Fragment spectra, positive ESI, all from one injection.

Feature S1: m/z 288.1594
strong (>30%): 135.0443 [C8H7O2+] 288.1594 [C17H22NO3+ (precursor)]
medium (5-30%): 81.0700 [C6H9+] 86.0965 [C5H12N+] 90.9766 95.0854 [C7H11+] 107.0856 [C8H11+] 121.1013 [C9H13+] 138.0916 [C8H12NO+] 149.1327 [C11H17+] 161.1323 [C12H17+] 231.2108 271.1902 271.2416
weak (<5%): 67.0546 [C5H7+] 69.0701 [C5H9+] 93.0700 [C7H9+] 109.1013 [C8H13+] 112.0756 [C6H10NO+] 116.9509 119.0856 [C9H11+] 123.0806 [C8H11O+] 123.1169 [C9H15+] 133.1016 [C10H13+] 135.1171 [C10H15+] 136.0477 143.9983 147.1171 [C11H15+] 161.0597 [C10H9O2+] 163.1479 [C12H19+] 175.1481 [C13H19+] 189.1640 [C14H21+] 215.1795 220.9344 235.1691 253.1802
Annotation?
[M+H]+ of C17H21NO3; best candidate, uncertain: Piperanine, O=C(C=CCCc1ccc2c(c1)OCO2)N1CCCCC1. Likely class: Benzodioxoles. It comes off at 4.5 min.
Structure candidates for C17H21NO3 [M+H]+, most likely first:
- Piperanine, O=C(C=CCCc1ccc2c(c1)OCO2)N1CCCCC1 0.66
- something else 0.34

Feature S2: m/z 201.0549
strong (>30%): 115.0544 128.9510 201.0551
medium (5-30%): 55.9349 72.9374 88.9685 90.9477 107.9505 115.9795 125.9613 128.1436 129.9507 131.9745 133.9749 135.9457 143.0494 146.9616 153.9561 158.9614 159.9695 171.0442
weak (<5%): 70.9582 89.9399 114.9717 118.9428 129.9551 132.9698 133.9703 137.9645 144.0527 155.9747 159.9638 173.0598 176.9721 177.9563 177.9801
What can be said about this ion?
Best ion formula, uncertain: C12H9O3+. Much of the strong signal is not assigned to this ion. It comes off at 4.6 min.

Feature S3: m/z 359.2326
strong (>30%): 74.0966 [C4H12N+]
medium (5-30%): 201.0551 [C12H9O3+] 286.1436 [C17H20NO3+]
weak (<5%): 75.1000 112.0759 135.0443 202.0583 287.1471 320.1270
Annotation?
C21H31N2O3+; most likely C21H30N2O3 as [M+H]+. No structure assigned. It comes off at 4.6 min.

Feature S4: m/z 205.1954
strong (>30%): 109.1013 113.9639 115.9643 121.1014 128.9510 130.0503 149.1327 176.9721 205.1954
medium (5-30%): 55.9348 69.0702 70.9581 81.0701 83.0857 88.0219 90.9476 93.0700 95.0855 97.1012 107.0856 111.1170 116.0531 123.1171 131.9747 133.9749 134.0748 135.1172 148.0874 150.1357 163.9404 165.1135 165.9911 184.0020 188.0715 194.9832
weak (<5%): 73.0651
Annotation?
Composition C15H25+; not identified further. Much of the strong signal is not assigned to this ion. It comes off at 4.7 min.

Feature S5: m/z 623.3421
strong (>30%): 255.2108 [C19H27+] 273.2213 [C19H29O+]
medium (5-30%): 76.9652 78.0812 90.9767 91.8872 91.8897 99.0441 [C5H7O2+] 107.0859 [C8H11+] 119.0854 [C9H11+] 122.9395 145.1018 [C11H13+] 147.1172 [C11H15+] 157.0857 [C8H13O3+] 161.1322 [C12H17+] 163.8046 173.1329 [C13H17+] 233.2365 256.2141 261.7327 278.0143 318.6690 323.7515 448.1887 553.3901 590.5472
Identity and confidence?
C33H51O11+; most likely C33H50O11 as [M+H]+. No structure assigned. Likely class: Steroids and steroid derivatives. It comes off at 4.8 min.
Structure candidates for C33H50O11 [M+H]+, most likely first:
- CC1C2C(CC3C4CCC5CC(OC6OC(C(=O)O)C(O)C(O)C6O)CCC5(C)C4CCC32C)OC12CCC(C(=O)O)CO2 (in silico) 0.14
- something else 0.86

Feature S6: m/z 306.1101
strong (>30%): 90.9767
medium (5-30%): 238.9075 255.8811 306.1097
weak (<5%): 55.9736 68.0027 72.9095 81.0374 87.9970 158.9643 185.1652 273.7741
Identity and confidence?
Composition C17H17NNaO3+; not identified further. This ion alone may not settle the call. Much of the strong signal is not assigned to this ion. It comes off at 4.8 min.

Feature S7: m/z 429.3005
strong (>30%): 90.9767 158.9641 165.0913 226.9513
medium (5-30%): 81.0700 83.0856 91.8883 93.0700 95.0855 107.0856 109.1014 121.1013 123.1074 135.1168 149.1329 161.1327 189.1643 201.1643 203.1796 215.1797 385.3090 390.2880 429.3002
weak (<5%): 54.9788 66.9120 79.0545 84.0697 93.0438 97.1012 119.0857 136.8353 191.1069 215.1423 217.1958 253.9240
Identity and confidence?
By mass alone: 165.0913 C10H13O2+, 161.1327 C12H17+, 149.1329 C11H17+, 135.1168 C10H15+, 121.1013 C9H13+, 109.1014 C8H13+, 107.0856 C8H11+, 95.0855 C7H11+, 93.0700 C7H9+, 83.0856 C6H11+, 81.0700 C6H9+. It comes off at 5.0 min.

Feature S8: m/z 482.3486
strong (>30%): 429.3001 [C27H41O4+] 430.3024
medium (5-30%): 64.9778 81.0702 [C6H9+] 83.0858 [C6H11+] 90.9767 91.8887 95.0857 [C7H11+] 99.1050 104.0807 104.1071 107.0857 [C8H11+] 109.1015 [C8H13+] 110.1152 119.0859 [C9H11+] 121.1012 [C9H13+] 123.1172 [C9H15+] 133.1016 [C10H13+] 135.1175 [C10H15+] 147.1173 [C11H15+] 149.1326 [C11H17+] 155.0708 [C8H11O3+] 161.1328 [C12H17+] 163.1485 [C12H19+] 169.0863 [C9H13O3+] 175.1487 [C13H19+] 184.0744 189.1647 [C14H21+] 203.1795 [C15H23+] 209.2607 215.1796 [C16H23+] 229.1951 [C17H25+] 243.2108 [C18H27+] 278.8936 347.2220 385.3101 [C26H41O2+]
What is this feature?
C27H48NO6+; most likely C27H44O6 as [M+NH4]+. No structure assigned. Likely class: Steroids and steroid derivatives. It comes off at 5.0 min.

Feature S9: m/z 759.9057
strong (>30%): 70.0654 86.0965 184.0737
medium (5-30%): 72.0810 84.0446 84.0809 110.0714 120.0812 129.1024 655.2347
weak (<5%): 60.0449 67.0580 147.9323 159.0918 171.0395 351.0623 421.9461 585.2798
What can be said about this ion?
By mass alone: 129.1024 C6H13N2O+, 120.0812 C8H10N+, 110.0714 C5H8N3+, 86.0965 C5H12N+, 84.0809 C5H10N+, 84.0446 C4H6NO+, 72.0810 C4H10N+, 70.0654 C4H8N+. Possible markers: 120.0812 (phenylalanine immonium), 70.0654 (proline immonium). It comes off at 5.0 min.

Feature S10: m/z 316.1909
strong (>30%): 86.0965 [C5H12N+ (piece *N1CCCCC1)] 135.0443 [C8H7O2+] 316.1909 [C19H26NO3+ (precursor)]
medium (5-30%): 69.0702 [C5H9+] 81.0701 [C6H9+] 84.0810 [C5H10N+ tetrahydropyridinium (piperidine type)] 90.9767 93.0700 [C7H9+] 95.0857 [C7H11+] 97.0649 [C6H9O+] 97.1014 [C7H13+] 109.1015 [C8H13+] 112.0759 [C6H10NO+ (piece *C(=O)N1CCCCC1)] 123.0809 [C8H11O+] 125.0963 [C8H13O+] 135.1172 [C10H15+] 149.0605 [C9H9O2+ (piece *C=Cc1ccc2c(c1)OCO2)] 161.9826 169.1230 [C10H17O2+] 194.1545 [C12H20NO+ (piece *C=CCCCCC(=O)N1CCCCC1)] 213.0914 [C14H13O2+] 222.8012 231.1021 [C14H15O3+ (piece *C(=O)CCCCC=Cc1ccc2c(c1)OCO2)]
weak (<5%): 55.0548 [C4H7+]
Which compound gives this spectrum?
Likely piperettine, O=C(CCCCC=Cc1ccc2c(c1)OCO2)N1CCCCC1 (C19H25NO3, [M+H]+). Likely class: Benzodioxoles. It comes off at 5.1 min.
Structure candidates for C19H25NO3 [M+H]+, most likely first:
- piperettine, O=C(CCCCC=Cc1ccc2c(c1)OCO2)N1CCCCC1 0.76
- something else 0.24

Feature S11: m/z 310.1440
strong (>30%): 98.9843 110.0602 [C6H8NO+] 169.0649 [C12H9O+] 227.0704 [C14H11O3+]
medium (5-30%): 57.0704 [C4H9+] 67.0545 [C5H7+] 69.0701 [C5H9+] 82.0288 [C4H4NO+] 83.0856 [C6H11+] 85.1013 [C6H13+] 90.9767 112.0757 [C6H10NO+] 123.0418 123.0805 [C8H11O+] 131.0493 [C9H7O+] 141.0701 [C11H9+] 159.0438 [C10H7O2+] 161.0597 [C10H9O2+] 162.0917 [C10H12NO+] 165.8361 184.8894 197.0608 [C13H9O2+] 198.0632 199.0760 [C13H11O2+] 227.1058 228.0737 242.8469 265.2157 268.3004 310.1445 [C19H20NO3+ (precursor)]
weak (<5%): 69.9739 93.0701 [C7H9+] 95.0855 [C7H11+] 121.1014 [C9H13+] 235.9827 274.7760
Identity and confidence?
C19H20NO3+; most likely C19H19NO3 as [M+H]+. No structure assigned. It comes off at 5.2 min.
Structure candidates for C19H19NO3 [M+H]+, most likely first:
- O=C(C=CC=CC=Cc1ccc2c(c1)OCO2)N1C=CCCC1 (in silico) 0.19
- something else 0.81

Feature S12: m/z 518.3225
strong (>30%): 104.1070 [C5H14NO+]
medium (5-30%): 86.0964 [C5H12N+] 105.1104 126.0222 146.9821 [C2H5NaO4P+] 313.2732 [C19H37O3+] 376.2449 459.2487 [C21H41NaO7P+] 460.2498 464.2825 465.2868
weak (<5%): 55.0159 114.9138 142.0263 160.9354 184.8848 197.8862 228.1832 252.8190 354.3252 490.1977
What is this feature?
Probably LPC 16:0, C24H50NO7P, as [M+Na]+. It comes off at 5.2 min.

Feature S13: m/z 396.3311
strong (>30%): 89.0598 [C4H9O2+] 133.0862 [C6H13O3+]
medium (5-30%): 57.0703 [C4H9+] 71.0858 [C5H11+] 83.0856 [C6H11+] 85.1013 [C6H13+] 123.0416 167.0860 177.1121 [C8H17O4+] 195.1237 [C8H19O5+] 239.1491 [C10H23O6+] 379.3060 [C20H43O6+]
weak (<5%): 97.0649 [C6H9O+] 124.9552 154.8497 202.8447 209.0785 212.9542 227.1212 244.1252
Best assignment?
[M+NH4]+ of C20H42O6; a weak lead is 2-[2-[2-[2-(2-decoxyethoxy)ethoxy]ethoxy]ethoxy]ethanol, CCCCCCCCCCOCCOCCOCCOCCOCCO or something close to it. Likely class: Organooxygen compounds. It comes off at 5.3 min.
Structure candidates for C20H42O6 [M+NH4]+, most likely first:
- 2-[2-[2-[2-(2-decoxyethoxy)ethoxy]ethoxy]ethoxy]ethanol, CCCCCCCCCCOCCOCCOCCOCCOCCO 0.51
- CCCCC(C)CCCCOCCOCCOCCOCCOCCO 0.06
- CCCCCCC(C)CCOCCOCCOCCOCCOCCO 0.05
- CC(C)CCCCCCCOCCOCCOCCOCCOCCO 0.04
- CCCCCC(C)CCCOCCOCCOCCOCCOCCO 0.04
- something else 0.30

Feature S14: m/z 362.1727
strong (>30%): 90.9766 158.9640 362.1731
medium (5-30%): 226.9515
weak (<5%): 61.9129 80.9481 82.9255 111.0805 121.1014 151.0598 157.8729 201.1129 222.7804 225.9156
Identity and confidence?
Composition C21H25NNaO3+; not identified further. This ion alone may not settle the call. Much of the strong signal is not assigned to this ion. It comes off at 5.4 min.

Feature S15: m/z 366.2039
strong (>30%): 89.0597 366.2040 [C21H29NNaO3+ (precursor)]
medium (5-30%): 57.0703 [C4H9+] 71.0859 [C5H11+] 81.0701 [C6H9+] 85.1012 [C6H13+] 90.9765 91.8874 95.0490 [C6H7O+] 128.0057 133.0863 151.0964 182.0809 [C9H12NO3+] 195.1234 209.1384 237.1096 239.0103 264.9882 266.1868 277.8630 324.0019 345.2283 349.2942 350.0050
Annotation?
Likely Piperolein B, O=C(CCCCCCC=Cc1ccc2c(c1)OCO2)N1CCCCC1 or a close isomer (C21H29NO3, [M+Na]+). Likely class: Benzodioxoles. This ion alone may not settle the call. It comes off at 5.7 min.

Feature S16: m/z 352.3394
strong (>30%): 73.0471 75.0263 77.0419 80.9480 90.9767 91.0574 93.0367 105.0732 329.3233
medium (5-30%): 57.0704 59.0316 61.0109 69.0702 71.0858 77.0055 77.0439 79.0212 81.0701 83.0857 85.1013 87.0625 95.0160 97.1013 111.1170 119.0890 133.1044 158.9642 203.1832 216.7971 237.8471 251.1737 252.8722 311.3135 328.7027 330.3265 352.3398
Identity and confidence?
By mass alone: 111.1170 C8H15+, 97.1013 C7H13+, 85.1013 C6H13+, 83.0857 C6H11+, 81.0701 C6H9+, 71.0858 C5H11+, 69.0702 C5H9+, 57.0704 C4H9+. It comes off at 5.8 min.

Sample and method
Species: Homo sapiens
MS platform: Q Exactive
Study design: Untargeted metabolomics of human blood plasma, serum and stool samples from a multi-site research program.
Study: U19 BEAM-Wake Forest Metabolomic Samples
Tags: Serum, Plasma, Fecal
